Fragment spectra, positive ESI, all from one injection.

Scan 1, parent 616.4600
57.0704|21 "C4H9+"
71.0859|25 "C5H11+"
85.1013|24 "C6H13+"
89.0598|100 "C4H9O2+"
98.9842|49
109.0285|38 "C6H5O2+"
133.0860|48 "C6H13O3+"
155.0104|24
207.0055|39
317.0631|21
Assignment: Likely formula C30H62O11 ([M+NH4]+, ion C30H66NO11+). Elutes at 312 s.
Structure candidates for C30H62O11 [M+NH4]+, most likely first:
CCCCCCCCCCOCCOCCOCCOCCOCCOCCOCCOCCOCCOCCO: 0.46
CCCCCCCCCCCCOOCCOCCOCCOCCOCCOCCOCCOCCOCCO: 0.05
CCCCCCCCCCC(O)COCCOCCOCCOCCOCCOCCOCCOCCOCCO: 0.04
other: 0.45

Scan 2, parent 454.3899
57.0704|26 "C4H9+"
81.0701|37 "C6H9+"
95.0855|44 "C7H11+"
109.1012|33 "C8H13+"
155.0104|62
299.2575|87 "C18H35O3+"
313.2731|56 "C19H37O3+"
383.3311|100 "C27H43O+"
384.3344|33
401.3415|47 "C27H45O2+"
Assignment: [M+NH4]+ of C27H48O4; probably 5beta-cholestane-3alpha,7alpha,12alpha,26-tetrol, CC(CO)CCCC(C)C1CCC2C3C(O)CC4CC(O)CCC4(C)C3CC(O)C12C or a near isomer. Likely class: Steroids and steroid derivatives. Elutes at 305 s.
Structure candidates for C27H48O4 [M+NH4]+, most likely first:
5beta-cholestane-3alpha,7alpha,12alpha,26-tetrol, CC(CO)CCCC(C)C1CCC2C3C(O)CC4CC(O)CCC4(C)C3CC(O)C12C: 0.26
Cholestane-3,7,12,25-tetrol, CC(CCCC(C)(C)O)C1CCC2C3C(O)CC4CC(O)CCC4(C)C3CC(O)C12C: 0.11
5alpha-Cholestane-3alpha,7alpha,16alpha,26-tetrol, CC(CO)CCCC(C)C1C(O)CC2C3C(O)CC4CC(O)CCC4(C)C3CCC21C: 0.06
5beta-Cholestane-3alpha,7alpha,12alpha,23-tetrol, CC(C)CC(O)CC(C)C1CCC2C3C(O)CC4CC(O)CCC4(C)C3CC(O)C12C: 0.05
5beta-cholestane-3alpha,7alpha,12alpha,24-tetrol, CC(C)C(O)CCC(C)C1CCC2C3C(O)CC4CC(O)CCC4(C)C3CC(O)C12C: 0.05
other: 0.47

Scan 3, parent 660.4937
71.0858|32 "C5H11+"
81.0702|26 "C6H9+"
85.1015|23 "C6H13+"
89.0599|100 "C4H9O2+"
133.0860|50 "C6H13O3+"
187.1116|37 "C13H15O+"
277.2157|26 "C18H29O2+"
293.2109|27 "C18H29O3+"
313.1786|39 "C20H25O3+"
315.1955|22 "C20H27O3+"
Assignment: Ion formula probably C32H70NO12+. This scan alone may not settle the call. Elutes at 312 s.
Structure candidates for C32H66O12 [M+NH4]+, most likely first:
CCCCCCCCCCOCCOCCOCCOCCOCCOCCOCCOCCOCCOCCOCCO: 0.32
other: 0.68

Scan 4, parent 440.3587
57.0704|22 "C4H9+"
71.0859|23 "C5H11+"
81.0701|21 "C6H9+"
85.1013|24 "C6H13+"
89.0598|100 "C4H9O2+"
95.0856|22 "C7H11+"
109.1012|26 "C8H13+"
133.0860|45 "C6H13O3+"
149.0962|59 "C10H13O+"
423.3275|20
Assignment: Ion formula probably C22H50NO7+. Elutes at 313 s.
Structure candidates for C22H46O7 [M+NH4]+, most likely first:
CCCCCCCCCCOCCOCCOCCOCCOCCOCCO: 0.39
other: 0.61

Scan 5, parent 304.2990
58.0656|17 "C3H8N+"
81.0700|3 "C6H9+"
91.0543|47 "C7H7+"
92.0576|3
95.0855|3 "C7H11+"
109.1012|2 "C8H13+"
180.1018|8
212.2373|25 "C14H30N+"
213.2408|4
304.2993|100 "C21H38N+ precursor"
Assignment: Tentatively Benzododecinium, CCCCCCCCCCCC[N+](C)(C)Cc1ccccc1 or a related isomer (C21H38N, [M]+). Likely class: Benzene and substituted derivatives. Elutes at 310 s.
Structure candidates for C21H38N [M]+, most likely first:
Benzododecinium, CCCCCCCCCCCC[N+](C)(C)Cc1ccccc1: 0.64
other: 0.36

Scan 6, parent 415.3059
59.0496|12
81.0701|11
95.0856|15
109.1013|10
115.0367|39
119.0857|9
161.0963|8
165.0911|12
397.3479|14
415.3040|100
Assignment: Small ions: 119.0857 C9H11+, 109.1013 C8H13+, 95.0856 C7H11+, 81.0701 C6H9+, 59.0496 C3H7O+. Formula: undetermined. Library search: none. Elutes at 314 s.

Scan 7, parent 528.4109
57.0704|21 "C4H9+"
71.0859|23 "C5H11+"
73.0651|6 "C4H9O+"
85.1013|27 "C6H13+"
89.0598|100 "C4H9O2+"
117.0912|6 "C6H13O2+"
133.0859|50 "C6H13O3+"
177.1124|15 "C8H17O4+"
229.2164|6 "C14H29O2+"
511.3908|5
Assignment: [M+NH4]+ of C26H54O9; probably CCCCCCCCCCOCCOCCOCCOCCOCCOCCOCCOCCO or a near isomer. Likely class: Organooxygen compounds. Elutes at 313 s.
Structure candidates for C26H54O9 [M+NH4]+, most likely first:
CCCCCCCCCCOCCOCCOCCOCCOCCOCCOCCOCCO: 0.71
other: 0.29

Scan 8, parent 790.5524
57.0703|2
87.0442|3
89.0598|22 "C4H9O2+"
95.0856|1
133.0859|13 "C6H13O3+"
177.1122|3
227.2007|100 "C14H27O2+"
228.2041|12
271.2272|1
Assignment: [M+NH4]+ of C38H76O15; probably CCCCCCCCCCCC(=O)OCCOCCOCCOCCOCCOCCOCCOCCOCCOCCOCCOCCOCCO or a near isomer. Likely class: Fatty Acyls. Elutes at 318 s.
Structure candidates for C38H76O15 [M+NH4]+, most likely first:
CCCCCCCCCCCC(=O)OCCOCCOCCOCCOCCOCCOCCOCCOCCOCCOCCOCCOCCO: 0.73
other: 0.27

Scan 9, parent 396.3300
57.0340|44 "C3H5O+"
69.0703|18 "C5H9+"
75.0443|100 "C3H7O2+"
83.0857|19 "C6H11+"
97.1013|17 "C7H13+"
135.0804|49 "C9H11O+"
161.0963|27 "C11H13O+"
175.1119|62 "C12H15O+"
189.1274|31 "C13H17O+"
287.2581|35 "C17H35O3+"
Assignment: Ion formula probably C20H46NO6+. This scan alone may not settle the call. Elutes at 306 s.
Structure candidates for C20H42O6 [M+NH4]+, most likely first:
2-[2-[2-[2-(2-decoxyethoxy)ethoxy]ethoxy]ethoxy]ethanol, CCCCCCCCCCOCCOCCOCCOCCOCCO: 0.11
CCCCCCC(C)CCOCCOCCOCCOCCOCCO: 0.03
other: 0.86

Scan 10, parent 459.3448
81.0701|37 "C6H9+"
95.0856|38 "C7H11+"
107.0856|25 "C8H11+"
109.1012|39 "C8H13+"
121.1012|23 "C9H13+"
123.1168|24 "C9H15+"
149.0962|100 "C10H13O+"
165.0911|29 "C10H13O2+"
189.1275|34 "C13H17O+"
459.3498|32 "C27H48NaO4+ precursor"
Assignment: [M+Na]+ of C27H48O4; probably 5beta-cholestane-3alpha,7alpha,12alpha,26-tetrol, CC(CO)CCCC(C)C1CCC2C3C(O)CC4CC(O)CCC4(C)C3CC(O)C12C or a near isomer. Likely class: Steroids and steroid derivatives. Another ion of the same compound would help confirm this. Elutes at 306 s.

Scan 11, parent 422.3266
81.0701|49 "C6H9+"
95.0856|51 "C7H11+"
109.1013|55 "C8H13+"
121.1013|45 "C9H13+"
145.1013|56 "C11H13+"
151.0755|52 "C9H11O2+"
309.2572|100 "C23H33+"
355.2636|75 "C24H35O2+"
373.2741|64 "C24H37O3+"
405.3008|55 "C25H41O4+"
Assignment: [M+NH4]+ of C25H40O4; probably methyl (3alpha)-3-hydroxy-12-oxocholan-24-oate, COC(=O)CCC(C)C1CCC2C3CCC4CC(O)CCC4(C)C3CC(=O)C12C or a near isomer. Likely class: Steroids and steroid derivatives. Elutes at 315 s.
Structure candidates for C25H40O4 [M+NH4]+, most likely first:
methyl (3alpha)-3-hydroxy-12-oxocholan-24-oate, COC(=O)CCC(C)C1CCC2C3CCC4CC(O)CCC4(C)C3CC(=O)C12C: 0.34
COC1CCC2(C)C(CCC3C2CC(=O)C2(C)C(C(C)CCC(=O)O)CCC32)C1: 0.09
COC(=O)CCC(C)C1CCC2C3CCC4CCCCC4(C)C3C(O)C(=O)C12C: 0.03
other: 0.54

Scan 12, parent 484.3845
57.0704|22 "C4H9+"
71.0859|26 "C5H11+"
85.1013|27 "C6H13+"
89.0598|100 "C4H9O2+"
133.0860|49 "C6H13O3+"
177.1123|14 "C8H17O4+"
229.2163|8 "C14H29O2+"
313.2733|10
327.2010|6 "C14H31O8+"
467.3589|8 "C24H51O8+"
Assignment: Tentatively CCCCCCCCCCOCCOCCOCCOCCOCCOCCOCCO or a related isomer (C24H50O8, [M+NH4]+). Likely class: Organooxygen compounds. Elutes at 312 s.
Structure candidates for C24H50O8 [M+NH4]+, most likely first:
CCCCCCCCCCOCCOCCOCCOCCOCCOCCOCCO: 0.67
other: 0.33

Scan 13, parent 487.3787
57.0704|3 "C4H9+"
69.0702|3 "C5H9+"
81.0701|3 "C6H9+"
95.0855|3 "C7H11+"
109.1013|4 "C8H13+"
155.0105|2
313.2733|4 "C19H37O3+"
314.2766|19
315.2802|4
487.3813|100 "C31H51O4+ precursor"
Assignment: Ion formula probably C31H51O4+. This scan alone may not settle the call. Elutes at 320 s.

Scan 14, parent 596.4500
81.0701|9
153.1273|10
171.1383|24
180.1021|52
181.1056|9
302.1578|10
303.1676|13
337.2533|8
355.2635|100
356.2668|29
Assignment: Small ions: 81.0701 C6H9+. Formula: undetermined. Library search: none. Elutes at 316 s.

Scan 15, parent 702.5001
57.0704|1
87.0442|2
89.0598|19 "C4H9O2+"
95.0856|1
133.0860|10 "C6H13O3+"
177.1123|3
227.2008|100 "C14H27O2+"
228.2041|13
271.2267|1
Assignment: [M+NH4]+ of C34H68O13; probably CCCCCCCCCCCC(=O)OCCOCCOCCOCCOCCOCCOCCOCCOCCOCCOCCO or a near isomer. Likely class: Fatty Acyls. Elutes at 319 s.
Structure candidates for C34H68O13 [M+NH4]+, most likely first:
CCCCCCCCCCCC(=O)OCCOCCOCCOCCOCCOCCOCCOCCOCCOCCOCCO: 0.76
other: 0.24

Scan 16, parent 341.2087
81.0700|10 "C6H9+"
93.0700|7 "C7H9+"
95.0856|10 "C7H11+"
109.1011|8 "C8H13+"
121.1011|6 "C9H13+"
133.1012|6 "C10H13+"
173.1323|6 "C13H17+"
323.1980|100 "C20H28NaO2+"
324.2010|23
341.2105|50 "C20H30NaO3+ precursor"
Assignment: Likely formula C20H30O3 ([M+Na]+, ion C20H30NaO3+). This scan alone may not settle the call. Elutes at 310 s.
Structure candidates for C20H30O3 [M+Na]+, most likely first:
12-Hydroxyabietic acid, CC(C)C1=CC2=CCC3C(C)(C(=O)O)CCCC3(C)C2CC1O: 0.05
(Ent-7alpha)-7-Hydroxy-8(14),15-pimaradien-19-oic acid, C=CC1(C)C=C2C(O)CC3C(C)(C(=O)O)CCCC3(C)C2CC1: 0.05
other: 0.90

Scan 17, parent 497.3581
57.0704|15 "C4H9+"
71.0858|14 "C5H11+"
85.1013|11 "C6H13+"
89.0598|59
133.0859|35
177.1126|8
327.1999|8
345.2403|10
455.3133|19 "C27H44NaO4+"
497.3619|100 "C30H50NaO4+ precursor"
Assignment: Ion formula probably C30H50NaO4+. Elutes at 320 s.

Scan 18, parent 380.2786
57.0704|26 "C4H9+"
71.0859|29 "C5H11+"
85.1014|28 "C6H13+"
89.0598|100
95.0856|13 "C7H11+"
109.1013|18 "C8H13+"
133.0860|38
169.0262|15
301.2156|71 "C20H29O2+"
302.2192|21
Assignment: Likely formula C22H34O4 ([M+NH4]+, ion C22H38NO4+). Elutes at 313 s.

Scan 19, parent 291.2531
57.0704|29 "C4H9+"
71.0859|29 "C5H11+"
81.0701|12 "C6H9+"
85.1014|29 "C6H13+"
89.0598|100
95.0856|13 "C7H11+"
133.0860|18
135.0805|37
149.0963|35
151.0967|26 "C6H15O4+"
Assignment: Tentatively 2-[2-(2-decoxyethoxy)ethoxy]ethanol, CCCCCCCCCCOCCOCCOCCO or a related isomer (C16H34O4, [M+H]+). Likely class: Organooxygen compounds. Elutes at 314 s.
Structure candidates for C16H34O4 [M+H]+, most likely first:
2-[2-(2-decoxyethoxy)ethoxy]ethanol, CCCCCCCCCCOCCOCCOCCO: 0.57
other: 0.43

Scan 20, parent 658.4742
57.0703|1
87.0442|1
89.0598|16 "C4H9O2+"
95.0855|1
133.0860|9 "C6H13O3+"
177.1123|2
227.2007|100 "C14H27O2+"
228.2041|14
271.2266|1
Assignment: Tentatively CCCCCCCCCCCC(=O)OCCOCCOCCOCCOCCOCCOCCOCCOCCOCCO or a related isomer (C32H64O12, [M+NH4]+). Likely class: Fatty Acyls. Elutes at 320 s.
Structure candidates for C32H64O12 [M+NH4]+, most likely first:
CCCCCCCCCCCC(=O)OCCOCCOCCOCCOCCOCCOCCOCCOCCOCCO: 0.69
other: 0.31

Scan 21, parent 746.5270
57.0703|1
87.0442|2
89.0598|20 "C4H9O2+"
95.0856|1
133.0860|12 "C6H13O3+"
177.1122|3
227.2008|100 "C14H27O2+"
228.2041|13
271.2266|1
Assignment: [M+NH4]+ of C36H72O14; probably CCCCCCCCCCCC(=O)OCCOCCOCCOCCOCCOCCOCCOCCOCCOCCOCCOCCO or a near isomer. Likely class: Fatty Acyls. Elutes at 319 s.
Structure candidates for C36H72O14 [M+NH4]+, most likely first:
CCCCCCCCCCCC(=O)OCCOCCOCCOCCOCCOCCOCCOCCOCCOCCOCCOCCO: 0.71
other: 0.29

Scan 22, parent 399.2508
55.0548|29 "C4H7+"
57.0704|68 "C4H9+"
81.0701|25 "C6H9+"
83.0857|39 "C6H11+"
95.0856|24 "C7H11+"
101.0962|41 "C6H13O+"
109.1013|25 "C8H13+"
199.0730|100 "C6H16O5P+"
299.1614|39 "C12H28O6P+"
399.2509|26 "C18H40O7P+ precursor"
Assignment: [M+H]+ of C18H39O7P; best candidate, uncertain: Tri(butoxyethyl)phosphate, CCCCOCCOP(=O)(OCCOCCCC)OCCOCCCC. Elutes at 318 s.
Structure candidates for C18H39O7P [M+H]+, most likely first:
Tri(butoxyethyl)phosphate, CCCCOCCOP(=O)(OCCOCCCC)OCCOCCCC: 0.67
tris[2-(2-methylpropoxy)ethyl] phosphate, CC(C)COCCOP(=O)(OCCOCC(C)C)OCCOCC(C)C: 0.03
tris(2-butan-2-yloxyethyl) phosphate, CCC(C)OCCOP(=O)(OCCOC(C)CC)OCCOC(C)CC: 0.03
other: 0.27

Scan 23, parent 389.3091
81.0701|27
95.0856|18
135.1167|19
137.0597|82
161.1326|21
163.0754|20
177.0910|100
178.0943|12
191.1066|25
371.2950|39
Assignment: Small ions: 161.1326 C12H17+, 135.1167 C10H15+, 95.0856 C7H11+, 81.0701 C6H9+. Formula: undetermined. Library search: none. Elutes at 307 s.

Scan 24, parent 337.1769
81.0701|3 "C6H9+"
95.0857|3 "C7H11+"
107.0857|2 "C8H11+"
109.1012|3 "C8H13+"
137.0596|7 "C8H9O2+"
138.0630|6
149.0962|14 "C10H13O+"
188.1106|2
301.2166|3
337.1771|100 "C20H26NaO3+ precursor"
Assignment: Tentatively 4-Oxoretinoic acid, CC(C=CC1=C(C)C(=O)CCC1(C)C)=CC=CC(C)=CC(=O)O or a related isomer (C20H26O3, [M+Na]+). This scan alone may not settle the call. Elutes at 307 s.
Structure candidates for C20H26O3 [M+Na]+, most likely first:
4-Oxoretinoic acid, CC(C=CC1=C(C)C(=O)CCC1(C)C)=CC=CC(C)=CC(=O)O: 0.28
CC(C)C1=C2C3CC=C(C=O)CC(=O)C3(C)CCC2(C=O)CC1: 0.04
Momilactone A, C=CC1(C)CCC2C(=CC3OC(=O)C4(C)C(=O)CCC2(C)C34)C1: 0.04
DACP analog of retinoic acid, CC(=O)C1=C(C=CC(C)=CC=CC(C)=CC(=O)O)C(C)(C)CC1: 0.03
other: 0.61

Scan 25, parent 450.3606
81.0701|18 "C6H9+"
95.0856|22 "C7H11+"
107.0856|18 "C8H11+"
109.1012|22 "C8H13+"
121.1012|13 "C9H13+"
147.1168|13 "C11H15+"
379.3001|18 "C27H39O+"
397.3104|100 "C27H41O2+"
398.3136|32
415.3230|29 "C27H43O3+"
Assignment: Likely formula C27H44O4 ([M+NH4]+, ion C27H48NO4+). Likely class: Steroids and steroid derivatives. Elutes at 312 s.
Structure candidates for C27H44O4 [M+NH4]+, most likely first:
3beta,7alpha-Dihydroxy-5-cholestenoate, CC(CCCC(C)C1CCC2C3C(O)C=C4CC(O)CCC4(C)C3CCC12C)C(=O)O: 0.17
CC(CCCC(C)C1CCC2C3=CCC4CC(O)CCC4(C)C3CC(O)C21C)C(=O)O (in silico): 0.03
other: 0.80

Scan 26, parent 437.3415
69.0703|33 "C5H9+"
81.0701|49 "C6H9+"
89.0598|52
95.0856|52 "C7H11+"
107.0856|40 "C8H11+"
109.1013|71 "C8H13+"
121.1012|39 "C9H13+"
123.1168|34 "C9H15+"
133.0861|35
227.2005|100 "C14H27O2+"
Assignment: Ion formula probably C30H45O2+. Elutes at 317 s.

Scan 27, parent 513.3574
81.0702|6 "C6H9+"
89.0599|5
95.0857|6 "C7H11+"
107.0857|5 "C8H11+"
165.0914|9 "C10H13O2+"
361.2370|6 "C22H33O4+"
477.3344|8 "C32H45O3+"
495.3458|24 "C32H47O4+"
496.3508|7
513.3572|100 "C32H49O5+ precursor"
Assignment: Ion formula probably C32H49O5+. This scan alone may not settle the call. Elutes at 314 s.

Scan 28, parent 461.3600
69.0703|9 "C5H9+"
81.0701|14 "C6H9+"
89.0598|11
95.0856|18 "C7H11+"
109.1012|13 "C8H13+"
136.0757|14
149.0963|100 "C10H13O+"
150.0996|14
165.0912|30 "C10H13O2+"
227.2008|18 "C14H27O2+"
Assignment: Likely formula C29H48O4 ([M+H]+, ion C29H49O4+). Likely class: Prenol lipids. Elutes at 316 s.
Structure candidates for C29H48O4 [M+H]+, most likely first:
13'-carboxy-alpha-tocopherol, Cc1c(C)c2c(c(C)c1O)CCC(C)(CCCC(C)CCCC(C)CCCC(C)C(=O)O)O2: 0.25
CC(=CCCC(C)(O)CCc1c(C)c(O)c(C)c(C)c1O)CCC=C(C)CCCC(C)(C)O: 0.04
other: 0.71

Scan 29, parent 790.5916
57.0340|8 "C3H5O+"
59.0496|100 "C3H7O+"
99.0805|3
101.0962|2
115.0754|6 "C6H11O2+"
117.0910|40 "C6H13O2+"
175.1330|14 "C9H19O3+"
180.1029|3
233.1747|5 "C12H25O4+"
447.3466|3
Assignment: Likely CC(O)COC(C)COC(C)COC(C)COC(C)COC(C)COC(C)COC(C)COC(C)COC(C)COC(C)COC(C)COC(C)CO (C39H80O14, [M+NH4]+). Likely class: Organooxygen compounds. Elutes at 309 s.
Structure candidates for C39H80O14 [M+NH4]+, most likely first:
CC(O)COC(C)COC(C)COC(C)COC(C)COC(C)COC(C)COC(C)COC(C)COC(C)COC(C)COC(C)COC(C)CO: 0.77
other: 0.23

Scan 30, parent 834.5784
57.0703|2
71.0859|1
81.0701|1
87.0442|3
89.0598|22 "C4H9O2+"
133.0860|13 "C6H13O3+"
177.1124|3
227.2008|100 "C14H27O2+"
228.2041|13
271.2265|1
Assignment: [M+NH4]+ of C40H80O16; probably CCCCCCCCCCCC(=O)OCCOCCOCCOCCOCCOCCOCCOCCOCCOCCOCCOCCOCCOCCO or a near isomer. Likely class: Fatty Acyls. Elutes at 319 s.
Structure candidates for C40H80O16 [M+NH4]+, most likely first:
CCCCCCCCCCCC(=O)OCCOCCOCCOCCOCCOCCOCCOCCOCCOCCOCCOCCOCCOCCO: 0.75
other: 0.25

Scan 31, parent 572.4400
57.0704|20 "C4H9+"
71.0859|29 "C5H11+"
81.0702|17 "C6H9+"
85.1013|25 "C6H13+"
89.0598|100 "C4H9O2+"
95.0857|18 "C7H11+"
133.0860|47 "C6H13O3+"
183.1016|26 "C10H15O3+"
187.1119|14 "C13H15O+"
427.2822|30
Assignment: Tentatively CCCCCCCCCCOCCOCCOCCOCCOCCOCCOCCOCCOCCO or a related isomer (C28H58O10, [M+NH4]+). Likely class: Organooxygen compounds. Elutes at 313 s.
Structure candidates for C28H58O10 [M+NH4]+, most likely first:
CCCCCCCCCCOCCOCCOCCOCCOCCOCCOCCOCCOCCO: 0.59
other: 0.41

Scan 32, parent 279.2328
57.0704|38 "C4H9+"
67.0546|44 "C5H7+"
81.0701|72 "C6H9+"
83.0857|21 "C6H11+"
95.0856|71 "C7H11+"
107.0857|30 "C8H11+"
109.1013|44 "C8H13+"
135.1170|21 "C10H15+"
149.0236|100
279.2318|63 "C18H31O2+ precursor"
Assignment: Composition C18H31O2+; not identified further. Likely class: Fatty Acyls. Elutes at 315 s.

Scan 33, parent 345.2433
67.0546|33 "C5H7+"
81.0701|70 "C6H9+"
95.0856|62 "C7H11+"
109.1013|40 "C8H13+"
123.1168|27 "C9H15+"
137.0598|84 "C8H9O2+"
163.0754|37 "C10H11O2+"
177.0911|100 "C11H13O2+"
191.1068|31 "C12H15O2+"
279.2313|58 "C18H31O2+"
Assignment: Ion formula probably C22H33O3+. Elutes at 315 s.

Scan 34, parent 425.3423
81.0701|6 "C6H9+"
95.0856|6 "C7H11+"
109.1012|8 "C8H13+"
149.0962|100 "C10H13O+"
150.0996|9
151.1118|5 "C10H15O+"
161.0962|10 "C11H13O+"
165.0911|5 "C10H13O2+"
189.1274|14 "C13H17O+"
425.3423|14 "C29H45O2+ precursor"
Assignment: Tentatively alpha-Tocotrienol, CC(C)=CCCC(C)=CCCC(C)=CCCC1(C)CCc2c(C)c(O)c(C)c(C)c2O1 or a related isomer (C29H44O2, [M+H]+). Likely class: Prenol lipids. Elutes at 310 s.
Structure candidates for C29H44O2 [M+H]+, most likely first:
alpha-Tocotrienol, CC(C)=CCCC(C)=CCCC(C)=CCCC1(C)CCc2c(C)c(O)c(C)c(C)c2O1: 0.31
CC(=CCCC(C)=CCCC(C)=CCCC1(C)CCc2c(C)cc(C)c(C)c2O1)CO (in silico): 0.06
CC(C)C1=C2C3CCC4C(C)(CCC5C(C)(C)CCCC54C)C3CCC2(C=O)CC1=O: 0.03
other: 0.60

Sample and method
Organism or sample type: Rattus norvegicus
MS platform: Q Exactive
Material: feces
Dataset: ONR RatStudy
